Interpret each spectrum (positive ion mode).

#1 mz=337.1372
x=120.081 h=999 ion=C8H10N+
x=188.071 h=688 ion=C11H10NO2+
x=129.103 h=563 ion=C6H13N2O+
x=229.097 h=535 ion=C13H13N2O2+
x=72.081 h=522 ion=C4H10N+
x=116.071 h=510 ion=C5H10NO2+
x=136.076 h=442 ion=C8H10NO+
x=166.087 h=431 ion=C9H12NO2+
x=182.082 h=414 ion=C9H12NO3+
x=127.050 h=410 ion=C5H7N2O2+
x=146.060 h=345 ion=C9H8NO+
x=302.102 h=342
x=257.092 h=268
x=84.081 h=247 ion=C5H10N+
What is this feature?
Tentative composition C14H22N2NaO6+. This ion alone may not settle the call. RT 1.1 min.

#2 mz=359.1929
x=359.193 h=999 ion=precursor
x=86.096 h=228 ion=C5H12N+
x=116.071 h=221 ion=C5H10NO2+
x=129.103 h=196 ion=C6H13N2O+
x=70.065 h=136 ion=C4H8N+
x=307.165 h=123
x=84.081 h=118 ion=C5H10N+
x=200.128 h=113 ion=C10H18NO3+
x=72.081 h=94 ion=C4H10N+
x=130.087 h=88 ion=C6H12NO2+
x=164.107 h=84 ion=C10H14NO+
x=132.102 h=71 ion=C6H14NO2+
x=243.134 h=63 ion=C11H19N2O4+
x=325.177 h=58
Annotation?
Tentative composition C15H27N4O6+. This ion alone may not settle the call. RT 1.2 min.

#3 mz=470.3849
x=381.315 h=999 ion=C27H41O+ (H11NO4 lost)
x=399.326 h=619 ion=C27H43O2+ (H9NO3 lost)
x=109.101 h=400 ion=C8H13+
x=145.101 h=368 ion=C11H13+
x=382.319 h=364
x=417.336 h=344 ion=C27H45O3+ (2 H2O + NH3 lost)
x=159.117 h=325 ion=C12H15+
x=81.070 h=307 ion=C6H9+
x=107.086 h=290 ion=C8H11+
x=400.329 h=263
x=95.086 h=237 ion=C7H11+
x=213.164 h=227 ion=C16H21+
x=133.102 h=205 ion=C10H13+
x=147.117 h=201 ion=C11H15+
What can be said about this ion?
Tentatively 5beta-Bufol, CC(CCCC(C)(O)CO)C1CCC2C3C(O)CC4CC(O)CCC4(C)C3CC(O)C12C or a related isomer (C27H48O5, [M+NH4]+). Likely class: Steroids and steroid derivatives. RT 4.4 min.
Structure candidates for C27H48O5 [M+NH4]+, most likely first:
- 5beta-Bufol, CC(CCCC(C)(O)CO)C1CCC2C3C(O)CC4CC(O)CCC4(C)C3CC(O)C12C (0.22)
- 5b-Cholestane-3a,7a,12a,23R,25-pentol, CC(CC(O)CC(C)(C)O)C1CCC2C3C(O)CC4CC(O)CCC4(C)C3CC(O)C12C (0.11)
- Latimerol, CC(CCCC(CO)CO)C1CCC2C3C(O)CC4CC(O)CCC4(C)C3CC(O)C12C (0.04)
- not listed (0.63)

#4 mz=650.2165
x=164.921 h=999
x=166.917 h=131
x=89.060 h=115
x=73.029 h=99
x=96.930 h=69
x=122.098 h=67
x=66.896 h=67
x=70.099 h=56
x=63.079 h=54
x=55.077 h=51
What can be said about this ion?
Low-mass fragments fit 89.060 C4H9O2+, 73.029 C3H5O2+. Formula: undetermined. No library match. RT 5.2 min.

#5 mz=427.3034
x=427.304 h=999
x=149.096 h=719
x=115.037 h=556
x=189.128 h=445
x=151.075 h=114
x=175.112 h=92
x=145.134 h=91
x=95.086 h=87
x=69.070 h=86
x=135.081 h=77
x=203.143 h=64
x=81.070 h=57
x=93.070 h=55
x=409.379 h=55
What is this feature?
Low-mass fragments fit 149.096 C10H13O+, 145.134 C7H17N2O+, 135.081 C9H11O+, 95.086 C7H11+, 93.070 C7H9+, 81.070 C6H9+, 69.070 C5H9+. Formula candidates: C20H39N6O4+ (score 0.13, explains 90%); C22H44NaO6+ (score 0.09, explains 88%). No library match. RT 5.4 min.

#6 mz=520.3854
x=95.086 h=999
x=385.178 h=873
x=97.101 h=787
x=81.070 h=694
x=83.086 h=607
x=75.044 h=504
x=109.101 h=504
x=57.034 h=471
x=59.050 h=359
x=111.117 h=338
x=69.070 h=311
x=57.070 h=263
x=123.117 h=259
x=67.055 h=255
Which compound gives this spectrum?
Low-mass fragments fit 123.117 C9H15+, 111.117 C8H15+, 109.101 C8H13+, 97.101 C7H13+, 95.086 C7H11+, 83.086 C6H11+, 81.070 C6H9+, 75.044 C3H7O2+, 69.070 C5H9+, 67.055 C5H7+, 59.050 C3H7O+, 57.070 C4H9+, 57.034 C3H5O+. Formula: undetermined. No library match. RT 6.2 min.
